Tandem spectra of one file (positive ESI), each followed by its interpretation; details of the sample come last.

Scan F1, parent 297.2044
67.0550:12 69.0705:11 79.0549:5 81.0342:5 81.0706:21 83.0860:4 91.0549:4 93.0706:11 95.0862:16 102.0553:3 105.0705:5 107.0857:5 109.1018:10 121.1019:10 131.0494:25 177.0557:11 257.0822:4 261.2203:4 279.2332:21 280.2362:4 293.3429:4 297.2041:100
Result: Likely formula C15H30O4 ([M+Na]+, ion C15H30NaO4+). (p = 0.86). RT 17.0 min.
Peaks:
m/z 297.2041 C15H30NaO4+ (precursor)
m/z 121.1019 C9H13+
m/z 109.1018 C8H13+
m/z 107.0857 C8H11+
m/z 105.0705 C8H9+
m/z 95.0862 C7H11+
m/z 93.0706 C7H9+
m/z 91.0549 C7H7+
m/z 83.0860 C6H11+
m/z 81.0706 C6H9+
m/z 81.0342 C5H5O+
m/z 79.0549 C6H7+
m/z 69.0705 C5H9+
m/z 67.0550 C5H7+

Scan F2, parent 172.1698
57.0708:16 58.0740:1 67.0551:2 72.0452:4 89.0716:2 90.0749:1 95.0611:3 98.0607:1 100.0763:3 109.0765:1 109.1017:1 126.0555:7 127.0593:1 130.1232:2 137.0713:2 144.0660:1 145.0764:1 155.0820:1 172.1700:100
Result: [M+H]+ of C10H21NO; a weak lead is N,N-Dimethyloctanamide, CCCCCCCC(=O)N(C)C or something close to it. (p = 0.54). RT 17.1 min.
Peaks:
m/z 172.1700 C10H22NO+ (precursor)
m/z 130.1232 C7H16NO+ (C3H6 lost)
m/z 109.1017 C8H13+ (C2H9NO lost)
m/z 100.0763 C5H10NO+ (C5H12 lost)
m/z 72.0452 C3H6NO+
m/z 67.0551 C5H7+
m/z 57.0708 C4H9+
Candidates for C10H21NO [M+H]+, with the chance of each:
N,N-Dimethyloctanamide, CCCCCCCC(=O)N(C)C, p=0.38
something else, p=0.62

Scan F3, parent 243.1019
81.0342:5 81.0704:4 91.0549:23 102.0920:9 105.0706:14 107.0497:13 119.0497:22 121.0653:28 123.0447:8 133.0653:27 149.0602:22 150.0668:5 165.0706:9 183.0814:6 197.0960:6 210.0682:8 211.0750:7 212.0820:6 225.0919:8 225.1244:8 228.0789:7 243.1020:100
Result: Likely Pinostilbene, COc1cc(O)cc(C=Cc2ccc(O)cc2)c1 or a close isomer (C15H14O3, [M+H]+). Likely class: Stilbenes. (p = 0.77). RT 16.9 min.
Peaks:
m/z 243.1020 C15H15O3+ (precursor)
m/z 228.0789 C14H12O3+•
m/z 225.0919 C15H13O2+ (H2O lost)
m/z 210.0682 C14H10O2+•
m/z 183.0814 C13H11O+ (C2H4O2 lost)
m/z 165.0706 C13H9+ (C2H6O3 lost)
m/z 149.0602 C9H9O2+ (C6H6O lost)
m/z 133.0653 C9H9O+
m/z 123.0447 C7H7O2+
m/z 121.0653 C8H9O+
m/z 119.0497 C8H7O+
m/z 107.0497 C7H7O+
m/z 105.0706 C8H9+
m/z 91.0549 C7H7+
m/z 81.0704 C6H9+
m/z 81.0342 C5H5O+
Candidates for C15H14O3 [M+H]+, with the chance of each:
Pinostilbene, COc1cc(O)cc(C=Cc2ccc(O)cc2)c1, p=0.18
3-[2-(2-hydroxyphenyl)ethenyl]-5-methoxyphenol, COc1cc(O)cc(C=Cc2ccccc2O)c1, p=0.11
Desoxyrhapontigenin, COc1ccc(C=Cc2cc(O)cc(O)c2)cc1, p=0.05
3-[(E)-2-(3-hydroxyphenyl)ethenyl]-5-methoxyphenol, COc1cc(O)cc(C=Cc2cccc(O)c2)c1, p=0.03
something else, p=0.63

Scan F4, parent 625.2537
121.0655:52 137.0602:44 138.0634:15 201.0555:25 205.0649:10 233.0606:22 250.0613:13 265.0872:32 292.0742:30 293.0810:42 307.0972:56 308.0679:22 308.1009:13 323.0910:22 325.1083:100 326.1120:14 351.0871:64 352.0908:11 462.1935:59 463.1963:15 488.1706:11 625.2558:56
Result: Likely Grossamide or its isomer, COc1cc(C2Oc3c(OC)cc(C=CC(=O)NCCc4ccc(O)cc4)cc3C2C(=O)NCCc2ccc(O)cc2)ccc1O or a close isomer (C36H36N2O8, [M+H]+). Likely class: 2-arylbenzofuran flavonoids. (p = 0.89). RT 17.0 min.
Peaks:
m/z 625.2558 C36H37N2O8+ (precursor)
m/z 462.1935 C27H28NO6+
m/z 351.0871 C20H15O6+
m/z 325.1083 C19H17O5+
m/z 307.0972 C19H15O4+
m/z 292.0742 C18H12O4+•
m/z 265.0872 C17H13O3+
m/z 233.0606 C16H9O2+
m/z 201.0555 C12H9O3+
m/z 137.0602 C8H9O2+
m/z 121.0655 C8H9O+
Candidates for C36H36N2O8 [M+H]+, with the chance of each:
Grossamide or its isomer, COc1cc(C2Oc3c(OC)cc(C=CC(=O)NCCc4ccc(O)cc4)cc3C2C(=O)NCCc2ccc(O)cc2)ccc1O, p=0.48
COc1cc(C=C(Oc2ccc(C=CC(=O)NCCc3ccc(O)cc3)cc2OC)C(=O)NCCc2ccc(O)cc2)ccc1O, p=0.03
something else, p=0.49

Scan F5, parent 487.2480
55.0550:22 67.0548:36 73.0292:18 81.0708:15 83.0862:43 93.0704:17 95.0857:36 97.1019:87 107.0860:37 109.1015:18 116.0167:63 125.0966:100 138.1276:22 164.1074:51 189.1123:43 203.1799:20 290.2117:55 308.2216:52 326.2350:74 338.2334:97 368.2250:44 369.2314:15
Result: Fragments with one fitting formula: 164.1074 C10H14NO+, 125.0966 C8H13O+, 109.1015 C8H13+, 107.0860 C8H11+, 97.1019 C7H13+, 95.0857 C7H11+, 93.0704 C7H9+, 83.0862 C6H11+, 81.0708 C6H9+, 73.0292 C3H5O2+, 67.0548 C5H7+, 55.0550 C4H7+. Ranked ion formulas (unconfirmed): C23H39N2O7S+ (score 0.20, explains 86%). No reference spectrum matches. RT 17.0 min.

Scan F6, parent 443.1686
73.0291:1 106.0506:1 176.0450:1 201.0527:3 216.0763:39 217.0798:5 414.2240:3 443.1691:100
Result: [M+Na]+ of C22H28O8; a weak lead is C=CCc1cc(OC)c(OC(CO)C(O)c2cc(OC)c(O)c(OC)c2)c(OC)c1 or something close to it. (p = 0.51). RT 16.8 min.
Peaks:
m/z 443.1691 C22H28NaO8+ (precursor)
m/z 216.0763 C11H13NaO3+•
m/z 201.0527 C10H10NaO3+
Candidates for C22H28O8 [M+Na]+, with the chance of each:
C=CCc1cc(OC)c(OC(CO)C(O)c2cc(OC)c(O)c(OC)c2)c(OC)c1, p=0.25
something else, p=0.75

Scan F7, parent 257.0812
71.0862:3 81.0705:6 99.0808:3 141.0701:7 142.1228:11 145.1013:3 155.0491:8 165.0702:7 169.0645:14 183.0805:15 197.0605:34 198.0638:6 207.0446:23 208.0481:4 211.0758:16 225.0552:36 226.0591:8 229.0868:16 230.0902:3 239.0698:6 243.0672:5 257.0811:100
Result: Likely formula C15H12O4 ([M+H]+, ion C15H13O4+). (p = 0.77). RT 17.0 min.
Peaks:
m/z 257.0811 C15H13O4+ (precursor)
m/z 243.0672 C14H11O4+ (CH2 lost)
m/z 229.0868 C14H13O3+ (CO lost)
m/z 225.0552 C14H9O3+ (CH4O lost)
m/z 211.0758 C14H11O2+ (CH2O2 lost)
m/z 197.0605 C13H9O2+ (C2H4O2 lost)
m/z 183.0805 C13H11O+ (C2H2O3 lost)
m/z 165.0702 C13H9+ (C2H4O4 lost)
m/z 155.0491 C11H7O+
m/z 141.0701 C11H9+

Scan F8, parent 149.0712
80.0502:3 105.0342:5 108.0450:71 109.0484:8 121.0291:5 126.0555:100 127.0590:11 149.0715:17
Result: Ion formula C8H9N2O+; adduct and structure open. Some main peaks are unassigned, so the spectrum may be mixed. RT 16.9 min.

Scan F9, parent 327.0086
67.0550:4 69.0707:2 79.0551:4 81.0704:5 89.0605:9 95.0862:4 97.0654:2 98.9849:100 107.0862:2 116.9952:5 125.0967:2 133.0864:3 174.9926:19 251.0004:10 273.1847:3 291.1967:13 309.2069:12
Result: Likely formula C9H18Cl3O4P ([M+H]+, ion C9H19Cl3O4P+). RT 16.9 min.

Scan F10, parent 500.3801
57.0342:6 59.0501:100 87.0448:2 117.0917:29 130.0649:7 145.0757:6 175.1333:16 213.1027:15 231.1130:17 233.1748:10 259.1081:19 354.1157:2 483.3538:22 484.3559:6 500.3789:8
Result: [M+NH4]+ of C24H50O9; best candidate, uncertain: PPG (8), CC(O)COC(C)COC(C)COC(C)COC(C)COC(C)COC(C)COC(C)CO. (p = 0.67). RT 17.1 min.
Peaks:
m/z 500.3789 C24H54NO9+ (precursor)
m/z 175.1333 C9H19O3+
m/z 117.0917 C6H13O2+
m/z 59.0501 C3H7O+
m/z 57.0342 C3H5O+
Candidates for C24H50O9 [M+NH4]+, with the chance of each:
PPG (8), CC(O)COC(C)COC(C)COC(C)COC(C)COC(C)COC(C)COC(C)CO, p=0.67
CC(O)COC(C)COC(C)COC(C)COCC(C)OCC(C)OCC(C)OCC(C)O, p=0.06
something else, p=0.27

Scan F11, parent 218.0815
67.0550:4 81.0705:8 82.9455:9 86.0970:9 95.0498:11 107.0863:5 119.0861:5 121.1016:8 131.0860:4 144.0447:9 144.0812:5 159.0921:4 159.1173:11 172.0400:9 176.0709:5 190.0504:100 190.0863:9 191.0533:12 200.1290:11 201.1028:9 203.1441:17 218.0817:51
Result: Likely formula C12H11NO3 ([M+H]+, ion C12H12NO3+). (p = 0.80). RT 16.8 min.
Peaks:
m/z 218.0817 C12H12NO3+ (precursor)
m/z 190.0863 C11H12NO2+ (CO lost)
m/z 190.0504 C10H8NO3+ (C2H4 lost)
m/z 176.0709 C10H10NO2+ (C2H2O lost)
m/z 172.0400 C10H6NO2+ (C2H6O lost)
m/z 144.0812 C10H10N+ (C2H2O3 lost)
m/z 144.0447 C9H6NO+ (C3H6O2 lost)
m/z 131.0860 C10H11+ (C2HNO3 lost)
m/z 119.0861 C9H11+ (C3HNO3 lost)
m/z 95.0498 C6H7O+
m/z 81.0705 C6H9+
m/z 67.0550 C5H7+

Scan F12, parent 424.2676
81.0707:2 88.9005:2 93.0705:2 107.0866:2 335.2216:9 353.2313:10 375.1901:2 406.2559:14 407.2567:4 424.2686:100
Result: Likely formula C21H39NO6 ([M+Na]+, ion C21H39NNaO6+). (p = 0.97). RT 17.0 min.
Peaks:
m/z 424.2686 C21H39NNaO6+ (precursor)
m/z 353.2313 C18H34NaO5+ (C3H5NO lost)
m/z 335.2216 C18H32NaO4+ (C3H7NO2 lost)
m/z 107.0866 C8H11+
m/z 93.0705 C7H9+
m/z 81.0707 C6H9+

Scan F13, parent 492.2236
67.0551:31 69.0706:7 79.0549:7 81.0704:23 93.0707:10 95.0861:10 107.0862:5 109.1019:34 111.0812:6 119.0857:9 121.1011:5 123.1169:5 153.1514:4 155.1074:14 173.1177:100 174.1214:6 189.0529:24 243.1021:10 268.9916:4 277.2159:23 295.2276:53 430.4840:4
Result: Fragments with one fitting formula: 173.1177 C9H17O3+, 155.1074 C9H15O2+, 119.0857 C9H11+, 111.0812 C7H11O+, 109.1019 C8H13+, 107.0862 C8H11+, 95.0861 C7H11+, 93.0707 C7H9+, 81.0704 C6H9+, 79.0549 C6H7+, 69.0706 C5H9+, 67.0551 C5H7+. Formula: undetermined. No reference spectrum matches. RT 17.0 min.

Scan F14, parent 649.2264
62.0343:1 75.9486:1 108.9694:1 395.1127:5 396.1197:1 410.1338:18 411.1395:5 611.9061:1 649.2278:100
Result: Formula: undetermined. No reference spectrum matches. RT 17.0 min.

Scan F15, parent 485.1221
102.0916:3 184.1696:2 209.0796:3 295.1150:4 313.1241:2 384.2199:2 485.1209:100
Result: Ion formula C23H26KO9+; adduct and structure open. Another ion of the same compound would help confirm this. RT 16.9 min.

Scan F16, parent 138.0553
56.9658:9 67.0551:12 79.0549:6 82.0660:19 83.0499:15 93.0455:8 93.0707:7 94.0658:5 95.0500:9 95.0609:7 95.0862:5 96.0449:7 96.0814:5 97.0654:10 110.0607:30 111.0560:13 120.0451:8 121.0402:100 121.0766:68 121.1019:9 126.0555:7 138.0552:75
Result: Tentative composition C7H8NO2+. Some main peaks are unassigned, so the spectrum may be mixed. RT 16.9 min.

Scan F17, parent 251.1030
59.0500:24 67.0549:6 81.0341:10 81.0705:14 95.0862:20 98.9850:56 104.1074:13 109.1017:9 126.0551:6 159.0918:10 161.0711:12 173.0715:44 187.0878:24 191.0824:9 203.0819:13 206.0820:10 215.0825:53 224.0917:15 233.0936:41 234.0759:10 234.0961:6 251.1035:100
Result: Tentative composition C12H15N2O4+. (p = 0.55). RT 16.8 min.
Peaks:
m/z 251.1035 C12H15N2O4+ (precursor)
m/z 233.0936 C12H13N2O3+ (H2O lost)
m/z 215.0825 C12H11N2O2+ (2 H2O lost)
m/z 206.0820 C11H12NO3+ (CH3NO lost)
m/z 203.0819 C11H11N2O2+ (CH4O2 lost)
m/z 191.0824 C10H11N2O2+ (C2H4O2 lost)
m/z 187.0878 C11H11N2O+ (CH2O2 + H2O lost)
m/z 173.0715 C10H9N2O+ (C2H6O3 lost)
m/z 161.0711 C9H9N2O+ (C3H6O3 lost)
m/z 159.0918 C10H11N2+ (C2H4O4 lost)
m/z 126.0551 C6H8NO2+
m/z 109.1017 C8H13+
m/z 95.0862 C7H11+
m/z 81.0705 C6H9+
m/z 81.0341 C5H5O+
m/z 67.0549 C5H7+
m/z 59.0500 C3H7O+
Candidates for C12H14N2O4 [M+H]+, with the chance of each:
2-(furan-2-yl)-5-(2S,3S,4-trihydroxybutyl)pyrazine, OCC(O)C(O)Cc1cnc(-c2ccco2)cn1, p=0.10
2-(furan-2-yl)-6-(2S,3S,4-trihydroxybutyl)pyrazine, OCC(O)C(O)Cc1cncc(-c2ccco2)n1, p=0.10
something else, p=0.80

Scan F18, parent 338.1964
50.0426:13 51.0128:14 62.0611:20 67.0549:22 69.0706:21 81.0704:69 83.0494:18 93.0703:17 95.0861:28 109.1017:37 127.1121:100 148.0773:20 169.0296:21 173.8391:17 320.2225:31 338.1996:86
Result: Tentative composition C18H28NO5+. (p = 0.68). RT 16.9 min.
Peaks:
m/z 338.1996 C18H28NO5+ (precursor)
m/z 148.0773 C9H10NO+
m/z 127.1121 C8H15O+
m/z 109.1017 C8H13+
m/z 95.0861 C7H11+
m/z 93.0703 C7H9+
m/z 83.0494 C5H7O+
m/z 81.0704 C6H9+
m/z 69.0706 C5H9+
m/z 67.0549 C5H7+
m/z 62.0611 C2H8NO+

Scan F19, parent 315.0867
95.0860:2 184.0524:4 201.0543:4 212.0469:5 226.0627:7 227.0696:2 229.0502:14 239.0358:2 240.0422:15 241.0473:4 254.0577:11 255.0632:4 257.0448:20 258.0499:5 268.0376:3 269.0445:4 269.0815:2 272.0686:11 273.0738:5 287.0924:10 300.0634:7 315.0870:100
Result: Likely formula C17H14O6 ([M+H]+, ion C17H15O6+). RT 16.8 min.

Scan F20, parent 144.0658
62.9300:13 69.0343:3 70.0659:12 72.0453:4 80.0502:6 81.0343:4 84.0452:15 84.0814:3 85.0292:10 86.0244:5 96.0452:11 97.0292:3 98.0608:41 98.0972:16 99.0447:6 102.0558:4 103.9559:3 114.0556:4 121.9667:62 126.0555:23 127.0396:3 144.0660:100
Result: Ion formula C6H10NO3+; adduct and structure open. May be an in-source fragment. (p = 1.00). RT 17.1 min.
Peaks:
m/z 144.0660 C6H10NO3+ (precursor)
m/z 127.0396 C6H7O3+ (NH3 lost)
m/z 126.0555 C6H8NO2+ (H2O lost)
m/z 114.0556 C5H8NO2+ (CH2O lost)
m/z 102.0558 C4H8NO2+ (C2H2O lost)
m/z 99.0447 C5H7O2+ (CH3NO lost)
m/z 98.0608 C5H8NO+ (CH2O2 lost)
m/z 97.0292 C5H5O2+ (CH5NO lost)
m/z 96.0452 C5H6NO+ (CH4O2 lost)
m/z 86.0244 C3H4NO2+ (C3H6O lost)
m/z 85.0292 C4H5O2+ (C2H5NO lost)
m/z 84.0452 C4H6NO+ (C2H4O2 lost)
m/z 81.0343 C5H5O+ (CH5NO2 lost)
m/z 80.0502 C5H6N+ (CH2O2 + H2O lost)
m/z 72.0453 C3H6NO+ (C3H4O2 lost)
m/z 70.0659 C4H8N+ (C2H2O3 lost)
m/z 69.0343 C4H5O+ (C2H5NO2 lost)

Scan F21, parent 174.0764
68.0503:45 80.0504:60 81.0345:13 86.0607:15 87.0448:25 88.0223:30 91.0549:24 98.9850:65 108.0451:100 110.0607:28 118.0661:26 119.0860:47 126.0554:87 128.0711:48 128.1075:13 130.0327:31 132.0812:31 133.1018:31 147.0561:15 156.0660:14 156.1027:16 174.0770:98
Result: Tentative composition C7H12NO4+. (p = 0.76). RT 16.8 min.
Peaks:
m/z 174.0770 C7H12NO4+ (precursor)
m/z 156.0660 C7H10NO3+ (H2O lost)
m/z 128.0711 C6H10NO2+ (CH2O2 lost)
m/z 126.0554 C6H8NO2+ (CH4O2 lost)
m/z 110.0607 C6H8NO+ (CH2O2 + H2O lost)
m/z 108.0451 C6H6NO+ (CH6O3 lost)
m/z 87.0448 C4H7O2+ (C3H5NO2 lost)
m/z 86.0607 C4H8NO+ (C3H4O3 lost)
m/z 81.0345 C5H5O+ (C2H7NO3 lost)
m/z 80.0504 C5H6N+ (C2H6O4 lost)
m/z 68.0503 C4H6N+

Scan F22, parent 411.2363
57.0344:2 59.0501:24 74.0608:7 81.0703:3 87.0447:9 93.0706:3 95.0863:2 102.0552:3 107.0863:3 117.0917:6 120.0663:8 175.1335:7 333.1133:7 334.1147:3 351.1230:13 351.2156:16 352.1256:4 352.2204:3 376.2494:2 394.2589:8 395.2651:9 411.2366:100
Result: Likely formula C20H36O7 ([M+Na]+, ion C20H36NaO7+). (p = 0.88). RT 16.9 min.
Peaks:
m/z 411.2366 C20H36NaO7+ (precursor)
m/z 351.2156 C18H32NaO5+ (C2H4O2 lost)
m/z 175.1335 C9H19O3+
m/z 117.0917 C6H13O2+
m/z 107.0863 C8H11+
m/z 95.0863 C7H11+
m/z 93.0706 C7H9+
m/z 87.0447 C4H7O2+
m/z 81.0703 C6H9+
m/z 59.0501 C3H7O+
m/z 57.0344 C3H5O+

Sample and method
Species: Cyrtopodium glutiniferum
Instrument: Q Exactive Plus
Preparation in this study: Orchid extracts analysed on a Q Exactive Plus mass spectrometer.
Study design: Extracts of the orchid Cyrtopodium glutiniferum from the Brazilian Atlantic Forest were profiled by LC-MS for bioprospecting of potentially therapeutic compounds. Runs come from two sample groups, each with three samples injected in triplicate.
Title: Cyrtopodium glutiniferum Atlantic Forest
